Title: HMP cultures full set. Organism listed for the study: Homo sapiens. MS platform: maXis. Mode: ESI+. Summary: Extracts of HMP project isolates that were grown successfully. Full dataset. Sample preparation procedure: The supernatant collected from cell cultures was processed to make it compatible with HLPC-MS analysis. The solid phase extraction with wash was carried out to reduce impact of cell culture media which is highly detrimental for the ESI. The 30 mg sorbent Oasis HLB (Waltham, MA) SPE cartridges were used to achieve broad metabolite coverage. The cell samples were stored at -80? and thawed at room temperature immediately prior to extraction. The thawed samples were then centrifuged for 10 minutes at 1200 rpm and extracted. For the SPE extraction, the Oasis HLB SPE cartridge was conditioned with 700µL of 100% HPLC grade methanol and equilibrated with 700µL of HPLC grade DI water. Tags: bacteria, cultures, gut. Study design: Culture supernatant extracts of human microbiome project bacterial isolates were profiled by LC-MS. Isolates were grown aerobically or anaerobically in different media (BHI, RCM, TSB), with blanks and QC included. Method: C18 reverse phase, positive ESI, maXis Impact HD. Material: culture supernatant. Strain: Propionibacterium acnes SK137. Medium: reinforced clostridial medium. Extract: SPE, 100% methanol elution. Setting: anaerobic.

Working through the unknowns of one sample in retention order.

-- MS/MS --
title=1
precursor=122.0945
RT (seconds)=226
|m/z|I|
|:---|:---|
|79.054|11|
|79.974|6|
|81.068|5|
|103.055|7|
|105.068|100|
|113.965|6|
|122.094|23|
Precursor loses NH3 to 105.068.

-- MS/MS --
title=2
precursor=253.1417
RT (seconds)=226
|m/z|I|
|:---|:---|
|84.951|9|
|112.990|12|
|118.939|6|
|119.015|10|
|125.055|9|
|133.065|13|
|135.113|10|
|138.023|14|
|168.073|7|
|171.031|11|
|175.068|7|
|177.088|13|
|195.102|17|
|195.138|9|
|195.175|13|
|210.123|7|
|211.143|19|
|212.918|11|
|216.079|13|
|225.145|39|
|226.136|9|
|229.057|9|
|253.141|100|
Ion formula probably C14H21O4+. A better scan would help confirm this.

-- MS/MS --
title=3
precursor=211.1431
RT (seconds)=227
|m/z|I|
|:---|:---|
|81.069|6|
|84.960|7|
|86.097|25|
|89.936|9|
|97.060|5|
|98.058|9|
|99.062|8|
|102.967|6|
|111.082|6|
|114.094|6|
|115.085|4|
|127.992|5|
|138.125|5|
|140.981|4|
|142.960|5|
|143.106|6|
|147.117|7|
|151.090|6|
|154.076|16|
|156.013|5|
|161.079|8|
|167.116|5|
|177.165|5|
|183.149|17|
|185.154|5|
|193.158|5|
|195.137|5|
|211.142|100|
Tentatively Cyclo(proline-leucine), CC(C)CC1NC(=O)C2CCCN2C1=O or a related isomer (C11H18N2O2, [M+H]+).

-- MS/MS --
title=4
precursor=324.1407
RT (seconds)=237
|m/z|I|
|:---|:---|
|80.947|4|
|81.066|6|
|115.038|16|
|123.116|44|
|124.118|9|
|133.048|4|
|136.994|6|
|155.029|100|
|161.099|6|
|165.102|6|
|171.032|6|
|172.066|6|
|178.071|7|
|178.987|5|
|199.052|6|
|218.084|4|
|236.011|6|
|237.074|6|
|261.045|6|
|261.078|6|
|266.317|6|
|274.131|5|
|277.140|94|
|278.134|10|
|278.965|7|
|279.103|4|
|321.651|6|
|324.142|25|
Ion formula probably C14H23NNaO6+. A better scan would help confirm this.

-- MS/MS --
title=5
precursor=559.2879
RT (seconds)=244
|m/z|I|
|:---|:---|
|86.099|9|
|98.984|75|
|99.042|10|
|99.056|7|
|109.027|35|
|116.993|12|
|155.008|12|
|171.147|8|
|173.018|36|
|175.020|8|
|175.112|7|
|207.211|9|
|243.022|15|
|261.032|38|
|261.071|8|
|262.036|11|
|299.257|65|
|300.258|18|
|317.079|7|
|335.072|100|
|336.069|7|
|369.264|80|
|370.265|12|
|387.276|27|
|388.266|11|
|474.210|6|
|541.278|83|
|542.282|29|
Probably LPI 15:0, C24H47O12P, as [M+H]+. Confidence 0.74.
Annotated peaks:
- 541.278: C24H46O11P+ (loss of H2O)
- 387.276: C21H39O6+
- 369.264: C21H37O5+
- 335.072: C9H20O11P+
- 299.257: C18H35O3+
- 207.211: C15H27+
- 175.112: C12H15O+
- 98.984: H4O4P+

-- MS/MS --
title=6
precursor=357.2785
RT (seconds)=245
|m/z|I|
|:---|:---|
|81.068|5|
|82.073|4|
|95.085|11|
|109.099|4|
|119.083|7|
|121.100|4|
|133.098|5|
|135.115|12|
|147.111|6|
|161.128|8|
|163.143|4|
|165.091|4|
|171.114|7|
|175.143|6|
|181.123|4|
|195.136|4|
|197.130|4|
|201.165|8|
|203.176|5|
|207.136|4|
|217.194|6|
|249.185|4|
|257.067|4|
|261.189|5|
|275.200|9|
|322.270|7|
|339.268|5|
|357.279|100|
Ion formula C24H37O2+; adduct and structure open.

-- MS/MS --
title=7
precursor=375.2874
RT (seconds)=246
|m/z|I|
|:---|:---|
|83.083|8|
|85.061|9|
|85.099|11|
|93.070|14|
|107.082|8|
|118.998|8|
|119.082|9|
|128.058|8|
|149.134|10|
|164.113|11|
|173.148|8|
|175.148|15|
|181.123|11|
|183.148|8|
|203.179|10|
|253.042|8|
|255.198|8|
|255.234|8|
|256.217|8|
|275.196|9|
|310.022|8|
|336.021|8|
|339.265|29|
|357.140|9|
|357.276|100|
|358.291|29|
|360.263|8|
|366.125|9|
Ion formula probably C24H39O3+. Likely class: Steroids and steroid derivatives. Confidence 0.86.
Annotated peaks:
- 357.276: C24H37O2+ (loss of H2O)
- 339.265: C24H35O+ (loss of 2 H2O)
- 203.179: C15H23+
- 175.148: C13H19+
- 93.070: C7H9+

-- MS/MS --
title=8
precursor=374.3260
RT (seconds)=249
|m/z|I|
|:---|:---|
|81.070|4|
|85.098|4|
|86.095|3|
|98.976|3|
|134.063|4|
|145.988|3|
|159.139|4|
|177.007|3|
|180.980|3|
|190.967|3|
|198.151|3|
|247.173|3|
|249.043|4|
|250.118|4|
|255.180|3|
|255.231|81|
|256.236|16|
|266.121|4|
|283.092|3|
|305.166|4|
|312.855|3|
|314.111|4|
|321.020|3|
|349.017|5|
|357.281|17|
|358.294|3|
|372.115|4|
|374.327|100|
Ion formula probably C21H44NO4+. Confidence 0.81.
Annotated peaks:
- 374.327: C21H44NO4+ precursor
- 255.231: C16H31O2+
- 81.070: C6H9+

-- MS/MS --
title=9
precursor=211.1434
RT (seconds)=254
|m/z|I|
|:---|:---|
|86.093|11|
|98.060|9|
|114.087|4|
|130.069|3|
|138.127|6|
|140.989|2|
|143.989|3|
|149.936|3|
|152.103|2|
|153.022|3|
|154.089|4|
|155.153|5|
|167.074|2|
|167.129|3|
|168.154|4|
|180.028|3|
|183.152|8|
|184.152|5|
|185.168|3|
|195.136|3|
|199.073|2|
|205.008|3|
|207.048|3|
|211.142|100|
Ion formula probably C11H19N2O2+.

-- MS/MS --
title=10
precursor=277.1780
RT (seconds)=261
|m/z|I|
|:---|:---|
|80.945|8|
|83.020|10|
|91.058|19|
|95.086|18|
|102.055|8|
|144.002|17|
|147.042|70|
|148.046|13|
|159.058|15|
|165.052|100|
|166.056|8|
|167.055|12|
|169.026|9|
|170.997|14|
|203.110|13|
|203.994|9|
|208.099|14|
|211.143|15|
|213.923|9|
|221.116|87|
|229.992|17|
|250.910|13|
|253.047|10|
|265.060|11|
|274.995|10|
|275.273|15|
Ion formula probably C17H25O3+. A better scan would help confirm this. Some main peaks are unassigned, so the spectrum may be mixed.

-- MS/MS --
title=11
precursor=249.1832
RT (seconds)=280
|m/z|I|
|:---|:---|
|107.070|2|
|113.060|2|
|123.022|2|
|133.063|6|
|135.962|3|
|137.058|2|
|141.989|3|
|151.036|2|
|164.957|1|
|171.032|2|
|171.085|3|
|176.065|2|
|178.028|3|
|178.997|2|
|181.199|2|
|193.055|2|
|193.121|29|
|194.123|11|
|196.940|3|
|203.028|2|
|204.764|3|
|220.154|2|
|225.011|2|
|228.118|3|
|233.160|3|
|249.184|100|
Ion formula C16H25O2+; adduct and structure open. A better scan would help confirm this.

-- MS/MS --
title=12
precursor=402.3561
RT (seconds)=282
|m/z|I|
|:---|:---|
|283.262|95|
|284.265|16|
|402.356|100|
[M]+ of C23H48NO4; probably 2-hexadecanoyloxyethyl-bis(2-hydroxyethyl)-methylazanium, CCCCCCCCCCCCCCCC(=O)OCC[N+](C)(CCO)CCO or a near isomer. Confidence 0.70.
Annotated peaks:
- 402.356: C23H48NO4+ precursor
- 283.262: C18H35O2+
Ranked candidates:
- 2-hexadecanoyloxyethyl-bis(2-hydroxyethyl)-methylazanium, CCCCCCCCCCCCCCCC(=O)OCC[N+](C)(CCO)CCO as [M]+, p=70%
- 2-[2-[2-(methylamino)ethoxy]ethoxy]ethyl hexadecanoate, CCCCCCCCCCCCCCCC(=O)OCCOCCOCCNC as [M+H]+, p=5%
- not listed, p=25%

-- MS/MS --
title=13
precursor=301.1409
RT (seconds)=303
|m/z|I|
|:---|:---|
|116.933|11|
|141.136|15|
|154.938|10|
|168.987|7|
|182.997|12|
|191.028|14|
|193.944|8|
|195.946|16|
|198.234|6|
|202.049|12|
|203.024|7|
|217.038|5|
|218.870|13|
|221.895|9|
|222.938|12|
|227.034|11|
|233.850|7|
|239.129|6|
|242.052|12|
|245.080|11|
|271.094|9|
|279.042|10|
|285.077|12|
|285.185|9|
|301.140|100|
Ion formula probably C16H22NaO4+. A better scan would help confirm this. Some main peaks are unassigned, so the spectrum may be mixed.

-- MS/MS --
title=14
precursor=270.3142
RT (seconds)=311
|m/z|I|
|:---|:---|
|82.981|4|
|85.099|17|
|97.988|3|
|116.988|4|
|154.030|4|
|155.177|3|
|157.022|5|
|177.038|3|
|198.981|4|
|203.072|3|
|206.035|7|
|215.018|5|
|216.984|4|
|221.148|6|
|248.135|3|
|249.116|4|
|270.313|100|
Ion formula probably C18H40N+.

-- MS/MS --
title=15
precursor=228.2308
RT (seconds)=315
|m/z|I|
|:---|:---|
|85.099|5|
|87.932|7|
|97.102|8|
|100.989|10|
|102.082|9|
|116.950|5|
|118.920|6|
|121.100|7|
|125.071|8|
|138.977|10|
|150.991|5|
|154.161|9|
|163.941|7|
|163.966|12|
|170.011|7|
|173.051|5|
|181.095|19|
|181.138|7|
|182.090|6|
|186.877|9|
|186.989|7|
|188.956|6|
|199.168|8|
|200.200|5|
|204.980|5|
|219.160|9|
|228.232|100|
Ion formula probably C14H30NO+. A better scan would help confirm this.

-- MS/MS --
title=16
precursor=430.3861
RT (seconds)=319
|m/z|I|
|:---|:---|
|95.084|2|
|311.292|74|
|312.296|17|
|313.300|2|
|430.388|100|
Tentatively bis(2-hydroxyethyl)-methyl-(2-octadecanoyloxyethyl)azanium, CCCCCCCCCCCCCCCCCC(=O)OCC[N+](C)(CCO)CCO or a related isomer (C25H52NO4, [M]+). Confidence 0.62.
Annotated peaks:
- 430.388: C25H52NO4+ precursor
- 311.292: C20H39O2+
Ranked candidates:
- bis(2-hydroxyethyl)-methyl-(2-octadecanoyloxyethyl)azanium, CCCCCCCCCCCCCCCCCC(=O)OCC[N+](C)(CCO)CCO as [M]+, p=62%
- 2-(2-prop-2-enoxyethoxy)ethyl octadecanoate, C=CCOCCOCCOC(=O)CCCCCCCCCCCCCCCCC as [M+NH4]+, p=4%
- 2-[2-[2-(methylamino)ethoxy]ethoxy]ethyl octadecanoate, CCCCCCCCCCCCCCCCCC(=O)OCCOCCOCCNC as [M+H]+, p=3%
- not listed, p=31%

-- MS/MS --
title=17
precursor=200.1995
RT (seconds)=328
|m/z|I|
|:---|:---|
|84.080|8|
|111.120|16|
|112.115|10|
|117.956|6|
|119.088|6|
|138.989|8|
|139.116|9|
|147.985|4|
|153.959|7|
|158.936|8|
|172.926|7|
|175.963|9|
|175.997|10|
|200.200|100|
Ion formula C12H26NO+; adduct and structure open. A better scan would help confirm this.

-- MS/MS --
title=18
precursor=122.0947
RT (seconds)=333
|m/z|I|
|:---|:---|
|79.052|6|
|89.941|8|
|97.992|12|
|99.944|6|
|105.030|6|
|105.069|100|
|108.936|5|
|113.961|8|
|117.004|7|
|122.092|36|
Ion formula probably C6H13NNa+. A better scan would help confirm this.

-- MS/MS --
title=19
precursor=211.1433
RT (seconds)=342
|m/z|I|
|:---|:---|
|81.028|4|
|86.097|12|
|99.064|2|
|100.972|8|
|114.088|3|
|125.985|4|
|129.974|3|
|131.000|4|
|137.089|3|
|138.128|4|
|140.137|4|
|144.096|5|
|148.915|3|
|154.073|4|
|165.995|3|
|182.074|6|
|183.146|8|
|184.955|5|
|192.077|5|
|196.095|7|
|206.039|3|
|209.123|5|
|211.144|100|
Likely formula C11H18N2O2 ([M+H]+, ion C11H19N2O2+).
